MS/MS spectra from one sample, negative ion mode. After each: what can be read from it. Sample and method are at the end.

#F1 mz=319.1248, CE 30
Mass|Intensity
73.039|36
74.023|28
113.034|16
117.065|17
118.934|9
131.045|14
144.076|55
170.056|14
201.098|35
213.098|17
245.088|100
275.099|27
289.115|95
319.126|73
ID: Unknown. tR 569 s.

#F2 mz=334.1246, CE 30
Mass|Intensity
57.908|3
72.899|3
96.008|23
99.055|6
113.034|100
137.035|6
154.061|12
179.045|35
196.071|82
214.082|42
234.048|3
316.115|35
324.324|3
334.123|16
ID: Precursor loses C6H12O6 to 154.061. Fragments: 214.082 C8H12N3O4-, 196.071 C8H10N3O3-, 179.045 C8H7N2O3-, 154.061 C6H8N3O2-, 113.034 C4H5N2O2-, 96.008 C4H2NO2-. Tentatively Aspartylglycosamine, CC(=O)NC1C(NC(=O)CC(N)C(=O)O)OC(CO)C(O)C1O (C12H21N3O8, [M-H]-). Estimated probability 0.54. tR 582 s.
Structure candidates for C12H21N3O8 [M-H]-, most likely first: Aspartylglycosamine, CC(=O)NC1C(NC(=O)CC(N)C(=O)O)OC(CO)C(O)C1O (0.54); CC(=O)NC1C(O)C(O)C(CO)OC1C(C(N)=O)C(N)C(=O)O (0.10); CC(=O)C1(NC(=O)CC(N)C(=O)O)OC(CO)C(O)C(O)C1N (0.08); other (0.28)

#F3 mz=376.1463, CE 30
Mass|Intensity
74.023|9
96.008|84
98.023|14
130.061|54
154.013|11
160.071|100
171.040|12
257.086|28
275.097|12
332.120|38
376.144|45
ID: Tentative composition C13H22N5O8-. This ion alone may not settle the call. Estimated probability 0.51. tR 582 s.

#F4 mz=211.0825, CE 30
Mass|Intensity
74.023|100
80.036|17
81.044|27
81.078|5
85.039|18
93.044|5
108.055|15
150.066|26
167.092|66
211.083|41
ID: Precursor loses CO2 to 167.092. Main product ions: 167.092 C7H11N4O-, 150.066 C7H8N3O-, 81.044 C4H5N2-, 74.023 C2H4NO2-. [M-H]- of C8H12N4O3; a weak lead is Histidylglycine, NC(Cc1c[nH]cn1)C(=O)NCC(=O)O or something close to it. Likely class: Carboxylic acids and derivatives. Estimated probability 0.68. tR 580 s.
Structure candidates for C8H12N4O3 [M-H]-, most likely first: Histidylglycine, NC(Cc1c[nH]cn1)C(=O)NCC(=O)O (0.68); other (0.32)

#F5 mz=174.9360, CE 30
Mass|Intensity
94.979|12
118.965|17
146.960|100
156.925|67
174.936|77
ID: Reads as inorganic or metal-containing ion. Estimated probability 0.80. The spectrum may be mixed. tR 604 s.

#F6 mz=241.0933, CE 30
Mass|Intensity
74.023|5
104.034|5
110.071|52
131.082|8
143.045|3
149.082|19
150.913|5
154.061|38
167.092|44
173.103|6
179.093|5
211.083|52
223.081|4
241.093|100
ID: Precursor loses CH2O to 211.083, C2H2O3 to 167.092. Assigned ions: 211.083 C8H11N4O3-, 110.071 C5H8N3-. Likely Ser-His, NC(CO)C(=O)NC(Cc1cnc[nH]1)C(=O)O or a close isomer (C9H14N4O4, [M-H]-). Likely class: Carboxylic acids and derivatives. Estimated probability 0.83. tR 594 s.
Structure candidates for C9H14N4O4 [M-H]-, most likely first: Ser-His, NC(CO)C(=O)NC(Cc1cnc[nH]1)C(=O)O (0.83); NC(CO)C(=O)OC(=O)C(N)Cc1cnc[nH]1 (0.03); other (0.14)

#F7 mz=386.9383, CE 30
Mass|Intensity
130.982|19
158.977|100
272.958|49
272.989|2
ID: Reads as inorganic or metal-containing ion. Estimated probability 0.80. tR 607 s.

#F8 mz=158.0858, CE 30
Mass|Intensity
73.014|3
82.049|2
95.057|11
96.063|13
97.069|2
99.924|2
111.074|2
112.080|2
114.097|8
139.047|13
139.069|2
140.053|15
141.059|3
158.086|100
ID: Precursor loses CO2 to 114.097, CH2O2 to 112.080. tR 579 s.

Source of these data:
Species: Homo sapiens
Instrument: Thermo Q Exactive Plus Orbitrap
Study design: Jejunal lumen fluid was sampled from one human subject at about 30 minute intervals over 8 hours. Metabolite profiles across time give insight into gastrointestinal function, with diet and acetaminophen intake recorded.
Material: jejunum lumen supernatant
Time: time point 20
Method: HILIC, negative mode
Sample: factor: Time point 20
Project: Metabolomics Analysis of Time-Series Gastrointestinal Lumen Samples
